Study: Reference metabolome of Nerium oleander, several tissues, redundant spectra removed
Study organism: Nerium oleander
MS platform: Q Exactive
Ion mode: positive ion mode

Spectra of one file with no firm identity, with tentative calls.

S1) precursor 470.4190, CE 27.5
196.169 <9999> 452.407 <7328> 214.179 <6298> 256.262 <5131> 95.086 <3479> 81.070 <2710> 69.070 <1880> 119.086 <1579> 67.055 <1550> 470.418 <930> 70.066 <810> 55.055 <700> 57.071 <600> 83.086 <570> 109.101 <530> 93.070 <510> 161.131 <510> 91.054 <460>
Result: Likely formula C28H55NO4 ([M+H]+, ion C28H56NO4+).
Peak assignments: 55.055 = C4H7+ | 57.071 = C4H9+ | 67.055 = C5H7+ | 69.070 = C5H9+ | 70.066 = C4H8N+ | 81.070 = C6H9+ | 83.086 = C6H11+ | 91.054 = C7H7+ | 93.070 = C7H9+ | 95.086 = C7H11+ | 109.101 = C8H13+ | 119.086 = C9H11+ | 196.169 = C12H22NO+ | 214.179 = C12H24NO2+ | 470.418 = C28H56NO4+ (precursor)

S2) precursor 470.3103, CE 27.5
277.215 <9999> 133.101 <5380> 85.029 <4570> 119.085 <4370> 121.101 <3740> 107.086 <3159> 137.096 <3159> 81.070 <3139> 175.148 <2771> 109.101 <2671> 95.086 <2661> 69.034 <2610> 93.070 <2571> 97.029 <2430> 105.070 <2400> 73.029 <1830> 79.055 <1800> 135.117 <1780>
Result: Likely formula C25H40O7 ([M+NH4]+, ion C25H44NO7+).
Peak assignments: 69.034 = C4H5O+ | 73.029 = C3H5O2+ | 79.055 = C6H7+ | 81.070 = C6H9+ | 85.029 = C4H5O2+ | 93.070 = C7H9+ | 95.086 = C7H11+ | 97.029 = C5H5O2+ | 105.070 = C8H9+ | 107.086 = C8H11+ | 109.101 = C8H13+ | 119.085 = C9H11+ | 121.101 = C9H13+ | 133.101 = C10H13+ | 135.117 = C10H15+ | 137.096 = C9H13O+ | 175.148 = C13H19+ | 277.215 = C18H29O2+

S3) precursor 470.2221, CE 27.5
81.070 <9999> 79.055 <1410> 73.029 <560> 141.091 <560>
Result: Candidate ion formulas, none certain: C19H36NO12+ 0.88. If right, neutral C19H32O12, [M+NH4]+. If C19H36NO12+: fragment formulas: 141.091 C8H13O2+, 81.070 C6H9+, 79.055 C6H7+, 73.029 C3H5O2+.

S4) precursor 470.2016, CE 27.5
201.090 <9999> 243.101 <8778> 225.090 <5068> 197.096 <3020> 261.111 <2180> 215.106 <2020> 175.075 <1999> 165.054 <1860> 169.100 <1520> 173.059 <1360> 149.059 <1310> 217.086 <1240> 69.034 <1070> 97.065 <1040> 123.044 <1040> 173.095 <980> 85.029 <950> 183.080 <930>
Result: Likely formula C22H28O10 ([M+NH4]+, ion C22H32NO10+).
Chance of each structure for C22H28O10 [M+NH4]+: C=C(C(=O)OC1CC2(C)OC2CC(OC(C)=O)C(CO)=CC2OC(=O)C(=C)C21)C(O)CO: 21% | something else: 79%
Peak assignments: 69.034 = C4H5O+ | 85.029 = C4H5O2+ | 97.065 = C6H9O+ | 123.044 = C7H7O2+ | 149.059 = C9H9O2+ | 165.054 = C9H9O3+ | 169.100 = C13H13+ | 173.059 = C11H9O2+ | 173.095 = C12H13O+ | 175.075 = C11H11O2+ | 183.080 = C13H11O+ | 197.096 = C14H13O+ | 201.090 = C13H13O2+ | 215.106 = C14H15O2+ | 217.086 = C13H13O3+ | 225.090 = C15H13O2+ | 243.101 = C15H15O3+ | 261.111 = C15H17O4+

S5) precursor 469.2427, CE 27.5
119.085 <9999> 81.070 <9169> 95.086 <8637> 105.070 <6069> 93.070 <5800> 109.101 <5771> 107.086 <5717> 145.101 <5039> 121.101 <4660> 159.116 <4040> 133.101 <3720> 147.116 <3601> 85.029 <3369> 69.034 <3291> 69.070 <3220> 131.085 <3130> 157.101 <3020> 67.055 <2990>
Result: Likely formula C24H36O9 ([M+H]+, ion C24H37O9+).
Peak assignments: 67.055 = C5H7+ | 69.034 = C4H5O+ | 69.070 = C5H9+ | 81.070 = C6H9+ | 85.029 = C4H5O2+ | 93.070 = C7H9+ | 95.086 = C7H11+ | 105.070 = C8H9+ | 107.086 = C8H11+ | 109.101 = C8H13+ | 119.085 = C9H11+ | 121.101 = C9H13+ | 131.085 = C10H11+ | 133.101 = C10H13+ | 145.101 = C11H13+ | 147.116 = C11H15+ | 157.101 = C12H13+ | 159.116 = C12H15+

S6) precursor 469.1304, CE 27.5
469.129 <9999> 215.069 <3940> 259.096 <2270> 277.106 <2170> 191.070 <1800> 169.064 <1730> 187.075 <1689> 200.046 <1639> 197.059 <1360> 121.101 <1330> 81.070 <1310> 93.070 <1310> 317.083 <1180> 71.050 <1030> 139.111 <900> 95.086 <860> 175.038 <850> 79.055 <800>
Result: By mass alone: 139.111 C9H15O+, 121.101 C9H13+, 95.086 C7H11+, 93.070 C7H9+, 81.070 C6H9+, 79.055 C6H7+, 71.050 C4H7O+.

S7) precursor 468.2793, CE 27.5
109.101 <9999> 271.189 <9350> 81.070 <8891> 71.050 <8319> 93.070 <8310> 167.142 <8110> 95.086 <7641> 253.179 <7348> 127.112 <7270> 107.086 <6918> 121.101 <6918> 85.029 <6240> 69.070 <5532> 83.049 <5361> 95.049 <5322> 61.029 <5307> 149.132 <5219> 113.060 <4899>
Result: Ion formula probably C21H42NO10+.
Peak assignments: 61.029 = C2H5O2+ | 69.070 = C5H9+ | 71.050 = C4H7O+ | 81.070 = C6H9+ | 83.049 = C5H7O+ | 85.029 = C4H5O2+ | 93.070 = C7H9+ | 95.049 = C6H7O+ | 95.086 = C7H11+ | 107.086 = C8H11+ | 109.101 = C8H13+ | 113.060 = C6H9O2+ | 121.101 = C9H13+ | 127.112 = C8H15O+ | 149.132 = C11H17+ | 167.142 = C11H19O+ | 253.179 = C15H25O3+ | 271.189 = C15H27O4+

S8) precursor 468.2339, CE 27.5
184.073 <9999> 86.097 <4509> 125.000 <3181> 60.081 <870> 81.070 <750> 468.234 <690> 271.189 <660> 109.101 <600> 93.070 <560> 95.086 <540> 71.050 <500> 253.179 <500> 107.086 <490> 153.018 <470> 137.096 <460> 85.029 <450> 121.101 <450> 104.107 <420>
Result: Tentatively the lipid LPC 12:2;O2 (C20H38NO9P, [M+H]+).
Peak assignments: 60.081 = C3H10N+ | 71.050 = C4H7O+ | 81.070 = C6H9+ | 85.029 = C4H5O2+ | 86.097 = C5H12N+ | 93.070 = C7H9+ | 95.086 = C7H11+ | 104.107 = C5H14NO+ | 107.086 = C8H11+ | 109.101 = C8H13+ | 121.101 = C9H13+ | 125.000 = C2H6O4P+ | 137.096 = C9H13O+ | 153.018 = C7H5O4+ | 184.073 = C5H15NO4P+ | 253.179 = C15H25O3+ | 271.189 = C15H27O4+ | 468.234 = C20H39NO9P+ (precursor)

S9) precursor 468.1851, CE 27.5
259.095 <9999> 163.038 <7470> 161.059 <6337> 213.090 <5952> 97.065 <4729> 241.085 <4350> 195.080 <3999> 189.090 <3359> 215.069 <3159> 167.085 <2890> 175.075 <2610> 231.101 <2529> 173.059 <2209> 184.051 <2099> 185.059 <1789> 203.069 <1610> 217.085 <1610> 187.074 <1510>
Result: Likely formula C22H26O10 ([M+NH4]+, ion C22H30NO10+).
Peak assignments: 97.065 = C6H9O+ | 161.059 = C10H9O2+ | 163.038 = C9H7O3+ | 167.085 = C13H11+ | 173.059 = C11H9O2+ | 175.075 = C11H11O2+ | 184.051 = C12H8O2+• | 185.059 = C12H9O2+ | 187.074 = C12H11O2+ | 189.090 = C12H13O2+ | 195.080 = C14H11O+ | 203.069 = C12H11O3+ | 213.090 = C14H13O2+ | 215.069 = C13H11O3+ | 217.085 = C13H13O3+ | 231.101 = C14H15O3+ | 241.085 = C15H13O3+ | 259.095 = C15H15O4+

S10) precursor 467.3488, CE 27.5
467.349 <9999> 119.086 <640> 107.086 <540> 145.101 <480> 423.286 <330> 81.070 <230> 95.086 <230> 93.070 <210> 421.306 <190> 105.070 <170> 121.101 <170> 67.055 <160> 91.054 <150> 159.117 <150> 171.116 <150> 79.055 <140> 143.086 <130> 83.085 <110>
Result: Ion formula probably C29H48NaO3+.
Peak assignments: 67.055 = C5H7+ | 79.055 = C6H7+ | 81.070 = C6H9+ | 83.085 = C6H11+ | 91.054 = C7H7+ | 93.070 = C7H9+ | 95.086 = C7H11+ | 105.070 = C8H9+ | 107.086 = C8H11+ | 119.086 = C9H11+ | 121.101 = C9H13+ | 143.086 = C11H11+ | 145.101 = C11H13+ | 159.117 = C12H15+ | 171.116 = C13H15+ | 421.306 = C27H42NaO2+ (loss of C2H6O) | 423.286 = C26H40NaO3+ (loss of C3H8) | 467.349 = C29H48NaO3+ (precursor)

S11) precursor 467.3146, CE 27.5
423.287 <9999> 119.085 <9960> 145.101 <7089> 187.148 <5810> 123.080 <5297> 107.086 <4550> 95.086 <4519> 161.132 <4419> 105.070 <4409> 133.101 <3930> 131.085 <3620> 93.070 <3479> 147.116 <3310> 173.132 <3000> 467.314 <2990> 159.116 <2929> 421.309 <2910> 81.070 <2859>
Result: Ion formula C30H43O4+; adduct and structure open.
Peak assignments: 81.070 = C6H9+ | 93.070 = C7H9+ | 95.086 = C7H11+ | 105.070 = C8H9+ | 107.086 = C8H11+ | 119.085 = C9H11+ | 123.080 = C8H11O+ | 131.085 = C10H11+ | 133.101 = C10H13+ | 145.101 = C11H13+ | 147.116 = C11H15+ | 159.116 = C12H15+ | 161.132 = C12H17+ | 173.132 = C13H17+ | 187.148 = C14H19+ | 421.309 = C29H41O2+ (loss of CH2O2) | 467.314 = C30H43O4+ (precursor)

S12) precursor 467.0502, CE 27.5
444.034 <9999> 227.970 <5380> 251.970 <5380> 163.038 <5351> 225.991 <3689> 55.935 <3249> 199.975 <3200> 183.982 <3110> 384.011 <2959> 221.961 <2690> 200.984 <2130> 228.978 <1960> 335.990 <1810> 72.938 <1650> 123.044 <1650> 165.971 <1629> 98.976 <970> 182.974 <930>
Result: By mass alone: 123.044 C7H7O2+.

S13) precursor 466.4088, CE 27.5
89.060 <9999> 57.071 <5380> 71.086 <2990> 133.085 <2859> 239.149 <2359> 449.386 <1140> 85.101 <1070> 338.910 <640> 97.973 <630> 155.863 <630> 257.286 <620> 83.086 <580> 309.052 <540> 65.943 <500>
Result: Tentatively CCCCCCCCCCCCCCCOCCOCCOCCOCCOCCO or a related isomer (C25H52O6, [M+NH4]+).
Chance of each structure for C25H52O6 [M+NH4]+: CCCCCCCCCCCCCCCOCCOCCOCCOCCOCCO: 56% | something else: 44%
Peak assignments: 57.071 = C4H9+ | 71.086 = C5H11+ | 83.086 = C6H11+ | 85.101 = C6H13+ | 239.149 = C10H23O6+

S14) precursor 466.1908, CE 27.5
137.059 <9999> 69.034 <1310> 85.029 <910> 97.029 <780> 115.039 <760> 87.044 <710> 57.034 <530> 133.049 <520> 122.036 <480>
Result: Tentatively COc1cc(CO)ccc1OC1OC(COC2OCC(O)(CO)C2O)C(O)C(O)C1O or a related isomer (C19H28O12, [M+NH4]+).
Peak assignments: 57.034 = C3H5O+ | 69.034 = C4H5O+ | 85.029 = C4H5O2+ | 87.044 = C4H7O2+ | 97.029 = C5H5O2+ | 115.039 = C5H7O3+ | 133.049 = C5H9O4+ | 137.059 = C8H9O2+

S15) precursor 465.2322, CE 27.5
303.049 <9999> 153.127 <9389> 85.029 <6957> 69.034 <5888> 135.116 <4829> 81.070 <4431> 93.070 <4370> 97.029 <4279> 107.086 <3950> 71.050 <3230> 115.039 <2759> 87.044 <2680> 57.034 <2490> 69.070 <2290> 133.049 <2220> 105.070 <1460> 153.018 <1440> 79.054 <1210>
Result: Ion formula C21H37O11+; adduct and structure open.
Peak assignments: 57.034 = C3H5O+ | 69.034 = C4H5O+ | 69.070 = C5H9+ | 71.050 = C4H7O+ | 79.054 = C6H7+ | 81.070 = C6H9+ | 85.029 = C4H5O2+ | 87.044 = C4H7O2+ | 93.070 = C7H9+ | 97.029 = C5H5O2+ | 105.070 = C8H9+ | 107.086 = C8H11+ | 115.039 = C5H7O3+ | 133.049 = C5H9O4+ | 135.116 = C10H15+ | 153.018 = C7H5O4+ | 153.127 = C10H17O+

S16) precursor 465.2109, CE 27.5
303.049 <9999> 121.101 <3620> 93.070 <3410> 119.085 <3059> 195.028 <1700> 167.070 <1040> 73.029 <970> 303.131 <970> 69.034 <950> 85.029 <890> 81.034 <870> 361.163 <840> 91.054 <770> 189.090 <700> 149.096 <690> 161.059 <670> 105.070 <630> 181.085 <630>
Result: Ion formula probably C24H33O9+.
Peak assignments: 69.034 = C4H5O+ | 73.029 = C3H5O2+ | 81.034 = C5H5O+ | 85.029 = C4H5O2+ | 91.054 = C7H7+ | 93.070 = C7H9+ | 105.070 = C8H9+ | 119.085 = C9H11+ | 121.101 = C9H13+ | 149.096 = C10H13O+ | 161.059 = C10H9O2+ | 167.070 = C9H11O3+ | 181.085 = C10H13O3+ | 189.090 = C12H13O2+ | 195.028 = C9H7O5+ | 361.163 = C20H25O6+

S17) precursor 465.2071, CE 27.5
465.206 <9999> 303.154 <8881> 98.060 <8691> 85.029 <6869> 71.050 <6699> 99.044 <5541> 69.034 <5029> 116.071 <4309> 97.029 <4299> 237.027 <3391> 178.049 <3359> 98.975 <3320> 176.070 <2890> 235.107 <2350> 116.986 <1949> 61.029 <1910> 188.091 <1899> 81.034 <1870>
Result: Candidate ion formulas, none certain: C19H33N2O11+ 0.60. If right, neutral C19H32N2O11, [M+H]+. If C19H33N2O11+: fragment formulas: 303.154 C13H23N2O6+, 235.107 C12H15N2O3+, 188.091 C8H14NO4+, 176.070 C10H10NO2+, 116.071 C5H10NO2+, 99.044 C5H7O2+, 98.060 C5H8NO+, 97.029 C5H5O2+, 85.029 C4H5O2+, 81.034 C5H5O+, 71.050 C4H7O+, 69.034 C4H5O+, 61.029 C2H5O2+. Mass differences fit C6H10O5 to 303.154.

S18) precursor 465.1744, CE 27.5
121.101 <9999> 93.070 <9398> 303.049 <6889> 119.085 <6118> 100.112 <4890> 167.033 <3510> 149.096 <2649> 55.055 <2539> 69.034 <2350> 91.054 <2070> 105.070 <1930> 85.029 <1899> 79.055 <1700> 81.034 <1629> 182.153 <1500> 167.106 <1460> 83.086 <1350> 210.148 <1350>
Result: Likely formula C23H28O10 ([M+H]+, ion C23H29O10+).
Peak assignments: 55.055 = C4H7+ | 69.034 = C4H5O+ | 79.055 = C6H7+ | 81.034 = C5H5O+ | 83.086 = C6H11+ | 85.029 = C4H5O2+ | 91.054 = C7H7+ | 93.070 = C7H9+ | 105.070 = C8H9+ | 119.085 = C9H11+ | 121.101 = C9H13+ | 149.096 = C10H13O+ | 167.033 = C8H7O4+ | 167.106 = C10H15O2+ | 303.049 = C15H11O7+

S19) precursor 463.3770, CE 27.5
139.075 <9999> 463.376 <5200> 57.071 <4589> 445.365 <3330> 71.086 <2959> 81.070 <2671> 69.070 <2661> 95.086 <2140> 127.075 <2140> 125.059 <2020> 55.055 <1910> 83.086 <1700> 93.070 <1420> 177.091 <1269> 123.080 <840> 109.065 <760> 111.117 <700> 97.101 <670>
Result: Likely formula C29H50O4 ([M+H]+, ion C29H51O4+).
Chance of each structure for C29H50O4 [M+H]+: CC1=C(CCC(C)(O)CCCC(C)CCCC(C)CCCC(C)C)C(=O)C2(C)OC2(C)C1=O: 8% | CC1=C2CCC(C)(CCCC(C)CCCC(C)CCCC(C)C)OC23OC3(C)C(C)(O)C1=O: 6% | CC1=C(C)C(=O)C2(CCC(C)(O)CCCC(C)CCCC(C)CCCC(C)C)OC2(C)C1=O: 5% | Alpha-Tocospiro A, CC(=O)C1(O)C(C)=C(C)C(=O)C12CCC(C)(CCCC(C)CCCC(C)CCCC(C)C)O2: 4% | something else: 77%
Peak assignments: 55.055 = C4H7+ | 57.071 = C4H9+ | 69.070 = C5H9+ | 71.086 = C5H11+ | 81.070 = C6H9+ | 83.086 = C6H11+ | 93.070 = C7H9+ | 95.086 = C7H11+ | 97.101 = C7H13+ | 109.065 = C7H9O+ | 111.117 = C8H15+ | 123.080 = C8H11O+ | 125.059 = C7H9O2+ | 127.075 = C7H11O2+ | 139.075 = C8H11O2+ | 177.091 = C11H13O2+ | 463.376 = C29H51O4+ (precursor)

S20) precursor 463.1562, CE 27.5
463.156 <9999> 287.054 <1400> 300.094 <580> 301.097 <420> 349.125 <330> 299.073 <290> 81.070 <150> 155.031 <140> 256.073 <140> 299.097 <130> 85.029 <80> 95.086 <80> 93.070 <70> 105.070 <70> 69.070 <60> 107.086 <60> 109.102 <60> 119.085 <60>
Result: By mass alone: 85.029 C4H5O2+, 81.070 C6H9+.

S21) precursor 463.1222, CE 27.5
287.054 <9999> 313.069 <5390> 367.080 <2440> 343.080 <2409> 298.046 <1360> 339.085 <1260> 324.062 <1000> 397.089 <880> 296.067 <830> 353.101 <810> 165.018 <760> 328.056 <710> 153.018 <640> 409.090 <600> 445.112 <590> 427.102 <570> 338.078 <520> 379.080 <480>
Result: Ion formula probably C22H23O11+. This spectrum alone may not be enough to confirm it.
Peak assignments: 153.018 = C7H5O4+ | 165.018 = C8H5O4+ | 287.054 = C15H11O6+ | 298.046 = C16H10O6+• | 313.069 = C17H13O6+ | 324.062 = C18H12O6+• | 339.085 = C19H15O6+ | 343.080 = C18H15O7+ | 353.101 = C20H17O6+ | 367.080 = C20H15O7+ (loss of C2H8O4) | 379.080 = C21H15O7+ (loss of CH8O4) | 427.102 = C22H19O9+ (loss of 2 H2O) | 445.112 = C22H21O10+ (loss of H2O)

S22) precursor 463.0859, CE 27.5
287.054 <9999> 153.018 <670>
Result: Likely Luteolin 7-glucuronide, O=C(O)C1OC(Oc2cc(O)c3c(=O)cc(-c4ccc(O)c(O)c4)oc3c2)C(O)C(O)C1O or a close isomer (C21H18O12, [M+H]+).
Chance of each structure for C21H18O12 [M+H]+: Luteolin 7-glucuronide, O=C(O)C1OC(Oc2cc(O)c3c(=O)cc(-c4ccc(O)c(O)c4)oc3c2)C(O)C(O)C1O: 17% | Luteolin 3'-o-glucuronide, O=C(O)C1OC(Oc2cc(-c3cc(=O)c4c(O)cc(O)cc4o3)ccc2O)C(O)C(O)C1O: 3% | something else: 80%
Peak assignments: 153.018 = C7H5O4+ | 287.054 = C15H11O6+

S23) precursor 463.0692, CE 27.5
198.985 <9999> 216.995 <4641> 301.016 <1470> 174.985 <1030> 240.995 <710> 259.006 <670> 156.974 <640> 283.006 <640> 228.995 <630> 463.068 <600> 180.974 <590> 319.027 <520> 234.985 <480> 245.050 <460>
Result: Candidate ion formulas, none certain: C19H21ClN2NaO6S+ 0.09. Mass differences fit C6H10O5 to 301.016.

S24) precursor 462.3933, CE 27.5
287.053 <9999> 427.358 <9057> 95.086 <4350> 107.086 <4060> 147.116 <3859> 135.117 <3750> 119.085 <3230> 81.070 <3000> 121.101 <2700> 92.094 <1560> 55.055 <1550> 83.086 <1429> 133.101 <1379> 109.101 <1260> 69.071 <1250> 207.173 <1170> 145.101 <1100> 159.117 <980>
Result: Likely formula C29H48O3 ([M+NH4]+, ion C29H52NO3+).
Peak assignments: 55.055 = C4H7+ | 69.071 = C5H9+ | 81.070 = C6H9+ | 83.086 = C6H11+ | 95.086 = C7H11+ | 107.086 = C8H11+ | 109.101 = C8H13+ | 119.085 = C9H11+ | 121.101 = C9H13+ | 133.101 = C10H13+ | 135.117 = C10H15+ | 145.101 = C11H13+ | 147.116 = C11H15+ | 159.117 = C12H15+ | 207.173 = C14H23O+ | 427.358 = C29H47O2+ (loss of H2O + NH3)

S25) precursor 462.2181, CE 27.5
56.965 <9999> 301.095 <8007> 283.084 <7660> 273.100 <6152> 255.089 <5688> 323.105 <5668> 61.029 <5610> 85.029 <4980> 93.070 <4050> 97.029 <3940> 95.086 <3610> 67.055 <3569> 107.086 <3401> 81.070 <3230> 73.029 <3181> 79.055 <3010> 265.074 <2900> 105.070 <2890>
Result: By mass alone: 107.086 C8H11+, 105.070 C8H9+, 97.029 C5H5O2+, 95.086 C7H11+, 93.070 C7H9+, 85.029 C4H5O2+, 81.070 C6H9+, 79.055 C6H7+, 73.029 C3H5O2+.
